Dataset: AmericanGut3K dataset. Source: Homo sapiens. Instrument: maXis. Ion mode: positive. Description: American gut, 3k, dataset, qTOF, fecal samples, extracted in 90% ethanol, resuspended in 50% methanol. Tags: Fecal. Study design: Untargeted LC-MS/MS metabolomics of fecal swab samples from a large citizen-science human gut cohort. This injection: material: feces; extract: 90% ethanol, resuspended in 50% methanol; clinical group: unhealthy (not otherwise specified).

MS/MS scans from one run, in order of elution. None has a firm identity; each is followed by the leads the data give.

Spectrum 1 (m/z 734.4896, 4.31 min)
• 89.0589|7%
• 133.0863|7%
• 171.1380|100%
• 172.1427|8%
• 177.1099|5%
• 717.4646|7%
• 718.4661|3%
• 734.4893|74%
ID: [M+NH4]+ of C34H68O15, probably CCCCCCCC(=O)OCCOCCOCCOCCOCCOCCOCCOCCOCCOCCOCCOCCOCCO. Class: Fatty Acyls.
Fragment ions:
  734.4893 C34H72NO15+ (precursor)
  717.4646 C34H69O15+
  171.1380 C10H19O2+
  89.0589 C4H9O2+
Possible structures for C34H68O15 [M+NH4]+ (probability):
  74% CCCCCCCC(=O)OCCOCCOCCOCCOCCOCCOCCOCCOCCOCCOCCOCCOCCO
  4% CCCCC(CC)C(=O)OCCOCCOCCOCCOCCOCCOCCOCCOCCOCCOCCOCCOCCO
  22% not listed

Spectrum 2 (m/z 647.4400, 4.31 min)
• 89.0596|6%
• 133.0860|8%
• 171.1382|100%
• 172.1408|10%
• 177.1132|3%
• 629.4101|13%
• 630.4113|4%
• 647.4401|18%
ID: Fragments with one fitting formula: 171.1382 C10H19O2+, 89.0596 C4H9O2+. Tentative formulas, best first: C40H59N2O5+, score 0.16. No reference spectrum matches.

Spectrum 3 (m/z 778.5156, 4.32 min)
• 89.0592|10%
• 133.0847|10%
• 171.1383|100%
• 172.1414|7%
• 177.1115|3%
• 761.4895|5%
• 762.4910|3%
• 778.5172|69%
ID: [M+NH4]+ of C36H72O16, probably CCCCCCCC(=O)OCCOCCOCCOCCOCCOCCOCCOCCOCCOCCOCCOCCOCCOCCO. Class: Fatty Acyls.
Fragment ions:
  778.5172 C36H76NO16+ (precursor)
  761.4895 C36H73O16+
  171.1383 C10H19O2+
  89.0592 C4H9O2+
Possible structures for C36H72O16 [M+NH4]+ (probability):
  72% CCCCCCCC(=O)OCCOCCOCCOCCOCCOCCOCCOCCOCCOCCOCCOCCOCCOCCO
  4% CCCCC(CC)C(=O)OCCOCCOCCOCCOCCOCCOCCOCCOCCOCCOCCOCCOCCOCCO
  24% not listed

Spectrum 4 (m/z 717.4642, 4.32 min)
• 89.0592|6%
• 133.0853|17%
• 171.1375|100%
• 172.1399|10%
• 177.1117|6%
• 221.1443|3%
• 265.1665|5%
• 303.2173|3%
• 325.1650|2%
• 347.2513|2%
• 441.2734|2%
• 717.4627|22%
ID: [M+H]+ of C34H68O15, probably CCCCCCCC(=O)OCCOCCOCCOCCOCCOCCOCCOCCOCCOCCOCCOCCOCCO. Class: Fatty Acyls.
Fragment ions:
  717.4627 C34H69O15+ (precursor)
  171.1375 C10H19O2+
  89.0592 C4H9O2+
Possible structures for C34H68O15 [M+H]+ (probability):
  72% CCCCCCCC(=O)OCCOCCOCCOCCOCCOCCOCCOCCOCCOCCOCCOCCOCCO
  28% not listed

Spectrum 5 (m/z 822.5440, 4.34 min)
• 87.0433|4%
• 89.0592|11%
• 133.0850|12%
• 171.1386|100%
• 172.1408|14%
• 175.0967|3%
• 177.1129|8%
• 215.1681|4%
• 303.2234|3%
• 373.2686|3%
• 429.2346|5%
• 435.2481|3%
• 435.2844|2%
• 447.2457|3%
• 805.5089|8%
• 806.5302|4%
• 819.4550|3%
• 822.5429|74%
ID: [M+NH4]+ of C38H76O17, probably CCCCCCCC(=O)OCCOCCOCCOCCOCCOCCOCCOCCOCCOCCOCCOCCOCCOCCOCCO. Class: Fatty Acyls.
Fragment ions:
  822.5429 C38H80NO17+ (precursor)
  805.5089 C38H77O17+
  171.1386 C10H19O2+
  89.0592 C4H9O2+
Possible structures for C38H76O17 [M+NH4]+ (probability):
  71% CCCCCCCC(=O)OCCOCCOCCOCCOCCOCCOCCOCCOCCOCCOCCOCCOCCOCCOCCO
  4% CCCCC(CC)C(=O)OCCOCCOCCOCCOCCOCCOCCOCCOCCOCCOCCOCCOCCOCCOCCO
  25% not listed

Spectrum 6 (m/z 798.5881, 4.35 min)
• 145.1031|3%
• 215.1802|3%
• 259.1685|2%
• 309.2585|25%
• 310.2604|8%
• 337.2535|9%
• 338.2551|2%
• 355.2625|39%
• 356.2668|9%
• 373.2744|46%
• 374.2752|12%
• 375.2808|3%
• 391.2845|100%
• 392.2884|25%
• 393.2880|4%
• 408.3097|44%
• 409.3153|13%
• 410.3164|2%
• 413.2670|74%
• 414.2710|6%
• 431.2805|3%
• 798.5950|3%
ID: [2M+NH4]+ of C24H38O4; a weak lead is 3a,7k-chenodeoxy-cholic-acid, CC(CCC(=O)O)C1CCC2C3C(=O)CC4CC(O)CCC4(C)C3CCC12C or something close to it. Class: Steroids and steroid derivatives. Another ion of the same compound would help confirm this.
Fragment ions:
  798.5950 C48H80NO8+ (precursor)
  413.2670 C26H37O4+
  408.3097 C24H42NO4+
  391.2845 C24H39O4+
  373.2744 C24H37O3+
  355.2625 C24H35O2+
  337.2535 C24H33O+
  309.2585 C23H33+

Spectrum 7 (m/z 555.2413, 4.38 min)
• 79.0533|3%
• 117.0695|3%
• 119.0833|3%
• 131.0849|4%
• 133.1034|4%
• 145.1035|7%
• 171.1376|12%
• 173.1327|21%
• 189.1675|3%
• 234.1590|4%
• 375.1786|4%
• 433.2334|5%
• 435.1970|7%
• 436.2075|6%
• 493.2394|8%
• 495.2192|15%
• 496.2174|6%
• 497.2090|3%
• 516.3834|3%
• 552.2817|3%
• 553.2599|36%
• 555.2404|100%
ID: Precursor loses C2H4O2 to 495.2192. Fragments with one fitting formula: 173.1327 C13H17+, 131.0849 C10H11+, 117.0695 C9H9+, 79.0533 C6H7+. Formula: undetermined. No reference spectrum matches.

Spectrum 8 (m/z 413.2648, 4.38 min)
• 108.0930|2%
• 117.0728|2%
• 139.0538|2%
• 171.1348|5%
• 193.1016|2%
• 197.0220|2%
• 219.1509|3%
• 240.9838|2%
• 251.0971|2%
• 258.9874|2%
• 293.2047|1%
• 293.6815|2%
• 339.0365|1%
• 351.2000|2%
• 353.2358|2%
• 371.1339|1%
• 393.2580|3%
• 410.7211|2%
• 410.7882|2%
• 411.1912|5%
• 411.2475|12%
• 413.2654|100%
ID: Best ion formula, uncertain: C24H38NaO4+. Another ion of the same compound would help confirm this.

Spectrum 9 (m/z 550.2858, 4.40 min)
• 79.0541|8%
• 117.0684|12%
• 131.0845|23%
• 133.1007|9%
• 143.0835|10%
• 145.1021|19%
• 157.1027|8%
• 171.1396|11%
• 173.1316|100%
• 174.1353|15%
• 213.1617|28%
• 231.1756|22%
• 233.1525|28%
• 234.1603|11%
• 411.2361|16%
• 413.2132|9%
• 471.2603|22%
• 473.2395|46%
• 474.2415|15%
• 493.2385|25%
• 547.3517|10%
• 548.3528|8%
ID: Fragments with one fitting formula: 173.1316 C13H17+, 131.0845 C10H11+, 79.0541 C6H7+. Formula: undetermined. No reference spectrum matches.

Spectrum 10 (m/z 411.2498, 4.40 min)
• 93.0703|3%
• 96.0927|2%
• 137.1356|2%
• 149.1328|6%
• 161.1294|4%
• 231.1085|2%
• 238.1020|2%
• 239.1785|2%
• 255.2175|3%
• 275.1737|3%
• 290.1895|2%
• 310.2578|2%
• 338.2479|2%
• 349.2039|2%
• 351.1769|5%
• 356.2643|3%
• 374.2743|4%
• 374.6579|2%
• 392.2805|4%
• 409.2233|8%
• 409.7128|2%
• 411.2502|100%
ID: Ion formula C24H36NaO4+; adduct and structure open. Another ion of the same compound would help confirm this.

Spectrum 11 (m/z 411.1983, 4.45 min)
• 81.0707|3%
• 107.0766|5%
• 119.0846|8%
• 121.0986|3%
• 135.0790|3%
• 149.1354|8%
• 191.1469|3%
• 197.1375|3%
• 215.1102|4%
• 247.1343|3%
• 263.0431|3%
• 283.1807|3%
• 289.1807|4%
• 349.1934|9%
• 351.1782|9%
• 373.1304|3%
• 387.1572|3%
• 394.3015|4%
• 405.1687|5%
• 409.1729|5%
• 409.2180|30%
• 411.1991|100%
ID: Best ion formula, uncertain: C19H32NaO8+.

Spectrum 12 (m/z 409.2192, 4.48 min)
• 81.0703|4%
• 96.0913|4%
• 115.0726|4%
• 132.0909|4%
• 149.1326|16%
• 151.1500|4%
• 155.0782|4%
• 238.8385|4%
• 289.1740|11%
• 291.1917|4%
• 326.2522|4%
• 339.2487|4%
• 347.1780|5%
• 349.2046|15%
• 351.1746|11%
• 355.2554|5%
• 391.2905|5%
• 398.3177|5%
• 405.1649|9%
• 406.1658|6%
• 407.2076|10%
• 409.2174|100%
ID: Best ion formula, uncertain: C20H34NaO7+.

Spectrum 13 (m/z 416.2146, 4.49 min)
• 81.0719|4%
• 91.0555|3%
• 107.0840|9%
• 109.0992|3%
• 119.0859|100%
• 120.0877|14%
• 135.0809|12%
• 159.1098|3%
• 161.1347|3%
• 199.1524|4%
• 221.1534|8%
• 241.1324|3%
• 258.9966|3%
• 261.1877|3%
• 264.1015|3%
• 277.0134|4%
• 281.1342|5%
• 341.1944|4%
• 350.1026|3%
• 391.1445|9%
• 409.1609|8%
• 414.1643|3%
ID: Fragments with one fitting formula: 135.0809 C9H11O+, 119.0859 C9H11+. Formula: undetermined. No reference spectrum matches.

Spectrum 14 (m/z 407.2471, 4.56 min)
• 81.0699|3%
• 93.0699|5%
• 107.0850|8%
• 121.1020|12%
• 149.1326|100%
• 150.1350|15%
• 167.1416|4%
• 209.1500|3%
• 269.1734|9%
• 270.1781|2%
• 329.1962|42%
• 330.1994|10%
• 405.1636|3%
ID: Fragments with one fitting formula: 149.1326 C11H17+, 107.0850 C8H11+, 93.0699 C7H9+. Formula: undetermined. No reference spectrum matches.

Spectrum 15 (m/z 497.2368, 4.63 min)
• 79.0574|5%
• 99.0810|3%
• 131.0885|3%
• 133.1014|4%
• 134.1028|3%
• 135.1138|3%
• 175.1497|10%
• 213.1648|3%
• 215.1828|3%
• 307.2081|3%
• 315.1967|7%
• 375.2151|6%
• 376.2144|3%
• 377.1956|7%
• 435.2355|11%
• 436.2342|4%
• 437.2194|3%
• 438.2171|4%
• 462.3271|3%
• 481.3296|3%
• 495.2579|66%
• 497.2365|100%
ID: Ion formula C23H38NaO10+; adduct and structure open. Another ion of the same compound would help confirm this.

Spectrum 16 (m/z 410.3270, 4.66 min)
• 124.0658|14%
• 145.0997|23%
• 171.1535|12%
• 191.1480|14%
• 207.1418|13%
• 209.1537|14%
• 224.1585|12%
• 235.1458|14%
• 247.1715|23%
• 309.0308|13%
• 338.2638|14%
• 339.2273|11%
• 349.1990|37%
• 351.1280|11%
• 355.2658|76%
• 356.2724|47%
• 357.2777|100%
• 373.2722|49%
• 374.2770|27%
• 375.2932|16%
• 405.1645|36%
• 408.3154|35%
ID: Ion formula C24H44NO4+; adduct and structure open. Much of the strong signal is not assigned to this ion.

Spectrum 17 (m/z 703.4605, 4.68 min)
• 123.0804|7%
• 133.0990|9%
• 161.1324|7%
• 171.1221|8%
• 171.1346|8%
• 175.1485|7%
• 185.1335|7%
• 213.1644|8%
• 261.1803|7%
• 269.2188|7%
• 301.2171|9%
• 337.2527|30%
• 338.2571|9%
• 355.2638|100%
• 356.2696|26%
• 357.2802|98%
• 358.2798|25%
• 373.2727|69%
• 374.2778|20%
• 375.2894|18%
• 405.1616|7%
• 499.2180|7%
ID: Fragments with one fitting formula: 161.1324 C12H17+. Formula: undetermined. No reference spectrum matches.

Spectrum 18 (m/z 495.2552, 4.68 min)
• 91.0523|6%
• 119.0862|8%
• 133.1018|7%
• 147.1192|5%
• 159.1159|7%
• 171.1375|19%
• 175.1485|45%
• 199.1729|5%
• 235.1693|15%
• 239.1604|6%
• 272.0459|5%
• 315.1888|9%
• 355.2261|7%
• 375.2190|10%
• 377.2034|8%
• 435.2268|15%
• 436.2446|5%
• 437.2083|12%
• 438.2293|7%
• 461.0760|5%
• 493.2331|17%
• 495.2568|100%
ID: Fragments with one fitting formula: 159.1159 C12H15+, 119.0862 C9H11+. Formula: undetermined. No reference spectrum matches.

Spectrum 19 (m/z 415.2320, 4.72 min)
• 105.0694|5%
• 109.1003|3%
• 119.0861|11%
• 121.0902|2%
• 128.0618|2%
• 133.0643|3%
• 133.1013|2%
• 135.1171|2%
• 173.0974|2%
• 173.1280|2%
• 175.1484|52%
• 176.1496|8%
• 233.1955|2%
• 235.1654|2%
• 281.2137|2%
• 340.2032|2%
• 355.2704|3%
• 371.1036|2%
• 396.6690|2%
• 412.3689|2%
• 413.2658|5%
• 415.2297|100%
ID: Best ion formula, uncertain: C21H35O8+.
Fragment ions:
  415.2297 C21H35O8+ (precursor)
  175.1484 C13H19+
  135.1171 C10H15+
  133.0643 C9H9O+
  119.0861 C9H11+
  109.1003 C8H13+
  105.0694 C8H9+

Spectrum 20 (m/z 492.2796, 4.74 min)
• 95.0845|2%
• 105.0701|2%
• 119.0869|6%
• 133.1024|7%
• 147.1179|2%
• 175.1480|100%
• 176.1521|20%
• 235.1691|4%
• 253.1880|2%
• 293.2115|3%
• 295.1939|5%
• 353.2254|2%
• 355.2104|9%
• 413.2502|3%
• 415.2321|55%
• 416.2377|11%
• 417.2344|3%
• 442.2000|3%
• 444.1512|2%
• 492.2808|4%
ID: Likely formula C23H38O10 ([M+NH4]+, ion C23H42NO10+). Class: Carboxylic acids and derivatives.
Fragment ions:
  492.2808 C23H42NO10+ (precursor)
  415.2321 C21H35O8+
  355.2104 C19H31O6+
  175.1480 C13H19+
Possible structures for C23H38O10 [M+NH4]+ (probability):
  9% (4,6,7,9-tetraacetyloxy-5-propyldecan-2-yl) acetate, CCCC(C(CC(C)OC(C)=O)OC(C)=O)C(OC(C)=O)C(CC(C)OC(C)=O)OC(C)=O
  5% CCCC(CC(CC(CC(CC(C)OC(C)=O)OC(C)=O)OC(C)=O)OC(C)=O)OC(C)=O (in silico)
  86% not listed

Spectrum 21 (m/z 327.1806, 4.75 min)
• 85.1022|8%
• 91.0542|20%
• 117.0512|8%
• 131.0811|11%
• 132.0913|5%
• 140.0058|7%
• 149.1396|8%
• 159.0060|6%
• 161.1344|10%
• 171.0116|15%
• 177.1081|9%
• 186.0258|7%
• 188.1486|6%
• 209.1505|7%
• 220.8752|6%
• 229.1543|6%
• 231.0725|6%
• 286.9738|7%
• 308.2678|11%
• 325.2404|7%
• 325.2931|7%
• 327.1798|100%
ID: Fragments with one fitting formula: 149.1396 C5H17N4O+, 131.0811 C5H11N2O2+, 91.0542 C7H7+. Possible markers: 91.0542 (benzyl or tropylium). Formula: undetermined. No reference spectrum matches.

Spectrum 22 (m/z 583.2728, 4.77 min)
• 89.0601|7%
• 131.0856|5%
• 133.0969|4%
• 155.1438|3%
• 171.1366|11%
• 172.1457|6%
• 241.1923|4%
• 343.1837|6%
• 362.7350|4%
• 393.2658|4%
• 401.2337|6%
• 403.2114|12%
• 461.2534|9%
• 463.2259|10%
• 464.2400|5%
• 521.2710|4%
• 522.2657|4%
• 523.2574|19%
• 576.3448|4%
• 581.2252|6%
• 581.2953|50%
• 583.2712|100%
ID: Precursor loses C6H12O6 to 403.2114. Fragments with one fitting formula: 131.0856 C10H11+, 89.0601 C4H9O2+. Formula: undetermined. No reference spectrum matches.
